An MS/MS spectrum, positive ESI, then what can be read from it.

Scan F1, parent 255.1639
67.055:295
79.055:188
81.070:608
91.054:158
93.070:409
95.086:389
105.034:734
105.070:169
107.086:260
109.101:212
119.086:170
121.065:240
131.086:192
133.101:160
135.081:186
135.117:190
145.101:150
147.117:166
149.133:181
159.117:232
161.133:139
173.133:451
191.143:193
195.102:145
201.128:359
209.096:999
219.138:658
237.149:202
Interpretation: Fragments with one fitting formula: 161.133 C12H17+, 149.133 C11H17+, 147.117 C11H15+, 135.117 C10H15+, 133.101 C10H13+, 119.086 C9H11+, 109.101 C8H13+, 107.086 C8H11+, 105.070 C8H9+, 95.086 C7H11+, 93.070 C7H9+, 91.054 C7H7+, 81.070 C6H9+, 79.055 C6H7+, 67.055 C5H7+. Possible markers: 91.054 (benzyl or tropylium). RT = 3.6 min

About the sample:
Source: Homo sapiens
Mass spectrometer: Q Exactive
Preparation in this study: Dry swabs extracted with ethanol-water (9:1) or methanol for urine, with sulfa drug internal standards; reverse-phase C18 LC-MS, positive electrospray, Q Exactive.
This injection: material: urine; method: C18 positive ESI, Q Exactive; clinical group: healthy; extract: methanol
Title: Amerindians UrbanizationGradient
